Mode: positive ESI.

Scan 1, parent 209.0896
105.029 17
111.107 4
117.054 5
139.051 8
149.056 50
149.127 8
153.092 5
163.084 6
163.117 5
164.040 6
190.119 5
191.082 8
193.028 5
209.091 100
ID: Tentative composition C10H13N2O3+. This scan alone may not settle the call. RT 0.5 min.

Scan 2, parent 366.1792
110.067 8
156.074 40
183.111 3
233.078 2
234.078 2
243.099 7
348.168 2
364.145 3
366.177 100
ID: Tentative composition C16H24N5O5+. (p = 0.85). RT 0.5 min.
Assigned peaks: 183.111 = C9H15N2O2+ (loss of C7H9N3O3); 348.168 = C16H22N5O4+ (loss of H2O); 366.177 = C16H24N5O5+ (precursor)

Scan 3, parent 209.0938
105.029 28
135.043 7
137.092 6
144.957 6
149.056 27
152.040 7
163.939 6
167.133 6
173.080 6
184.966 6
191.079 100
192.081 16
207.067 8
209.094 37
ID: Tentative composition C10H13N2O3+. This scan alone may not settle the call. (p = 0.73). RT 0.7 min.
Ranked candidates for C10H12N2O3 [M+H]+: 2,3-dihydro-1,4-benzodioxin-6-ylmethylurea, NC(=O)NCc1ccc2c(c1)OCCO2 0.10; not listed 0.90
Assigned peaks: 105.029 = C2H5N2O3+ (loss of C8H8); 135.043 = C8H7O2+ (loss of C2H6N2O); 191.079 = C10H11N2O2+ (loss of H2O)

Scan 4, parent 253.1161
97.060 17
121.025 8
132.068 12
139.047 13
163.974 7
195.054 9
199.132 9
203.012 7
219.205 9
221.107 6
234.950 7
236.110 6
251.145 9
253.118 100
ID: Tentative composition C12H17N2O4+. This scan alone may not settle the call. RT 0.7 min.

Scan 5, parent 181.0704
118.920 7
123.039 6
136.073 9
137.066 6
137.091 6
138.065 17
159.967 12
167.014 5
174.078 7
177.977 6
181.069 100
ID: Tentative composition C7H9N4O2+. This scan alone may not settle the call. RT 0.9 min.

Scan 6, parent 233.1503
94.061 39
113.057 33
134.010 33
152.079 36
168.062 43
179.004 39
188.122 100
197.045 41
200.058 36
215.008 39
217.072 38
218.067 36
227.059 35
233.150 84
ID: Tentative composition C10H21N2O4+. This scan alone may not settle the call. RT 0.9 min.

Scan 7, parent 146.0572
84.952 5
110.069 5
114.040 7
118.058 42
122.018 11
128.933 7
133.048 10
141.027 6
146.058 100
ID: Tentative composition C7H9NNaO+. This scan alone may not settle the call. RT 1.3 min.

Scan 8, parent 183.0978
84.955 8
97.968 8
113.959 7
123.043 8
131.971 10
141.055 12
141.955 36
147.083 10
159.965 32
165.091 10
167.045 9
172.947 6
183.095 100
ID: Likely inorganic or metal-containing ion. (p = 0.80). RT 1.4 min.

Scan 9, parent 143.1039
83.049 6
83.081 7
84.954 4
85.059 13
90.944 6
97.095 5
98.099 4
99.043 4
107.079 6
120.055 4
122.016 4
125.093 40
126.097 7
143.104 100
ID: Tentative composition C6H16NaO2+. This ion alone may not settle the call. RT 1.4 min.

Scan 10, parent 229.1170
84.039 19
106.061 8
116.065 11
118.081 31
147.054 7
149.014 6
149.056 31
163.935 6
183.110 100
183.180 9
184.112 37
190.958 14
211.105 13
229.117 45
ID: Likely formula C10H16N2O4 ([M+H]+, ion C10H17N2O4+). This scan alone may not settle the call. (p = 0.83). RT 1.4 min.
Ranked candidates for C10H16N2O4 [M+H]+: Pyroglutamylvaline, CC(C)C(NC(=O)C1CCC(=O)N1)C(=O)O 0.35; not listed 0.65
Assigned peaks: 147.054 = C8H7N2O+ (loss of C2H10O3); 149.056 = C4H9N2O4+ (loss of C6H8); 183.110 = C9H15N2O2+ (loss of CH2O2); 211.105 = C10H15N2O3+ (loss of H2O); 229.117 = C10H17N2O4+ (precursor)

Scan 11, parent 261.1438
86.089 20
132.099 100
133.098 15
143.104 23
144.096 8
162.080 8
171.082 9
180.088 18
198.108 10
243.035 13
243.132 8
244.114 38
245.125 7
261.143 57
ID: Composition C11H21N2O5+; not identified further. This scan alone may not settle the call. RT 1.5 min.

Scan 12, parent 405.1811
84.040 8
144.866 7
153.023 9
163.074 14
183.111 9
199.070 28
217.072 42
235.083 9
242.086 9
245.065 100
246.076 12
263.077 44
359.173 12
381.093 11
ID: Tentative composition C24H25N2O4+. This scan alone may not settle the call. (p = 0.75). RT 1.5 min.
Assigned peaks: 163.074 = C10H11O2+; 183.111 = C9H15N2O2+; 199.070 = C8H11N2O4+; 246.076 = C13H12NO4+ (loss of C11H13N); 359.173 = C23H23N2O2+ (loss of CH2O2)

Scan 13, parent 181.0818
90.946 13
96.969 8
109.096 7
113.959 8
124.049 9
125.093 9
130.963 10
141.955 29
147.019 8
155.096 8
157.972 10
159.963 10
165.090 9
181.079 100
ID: Likely inorganic or metal-containing ion. This scan alone may not settle the call. (p = 0.69). RT 1.7 min.

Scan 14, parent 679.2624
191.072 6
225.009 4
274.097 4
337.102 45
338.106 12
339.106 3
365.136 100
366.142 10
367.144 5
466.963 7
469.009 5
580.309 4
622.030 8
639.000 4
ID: Not annotated. RT 1.7 min.

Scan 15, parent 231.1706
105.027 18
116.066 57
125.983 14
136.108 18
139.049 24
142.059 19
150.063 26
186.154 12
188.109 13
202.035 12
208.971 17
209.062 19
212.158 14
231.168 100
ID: Tentative composition C11H23N2O3+. This scan alone may not settle the call. Some main peaks are unassigned, so the spectrum may be mixed. RT 1.9 min.

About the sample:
Species: Homo sapiens
Mass spectrometer: maXis
Material: skin
Clinical group: healthy
Project: DrugMetabolism
Tags: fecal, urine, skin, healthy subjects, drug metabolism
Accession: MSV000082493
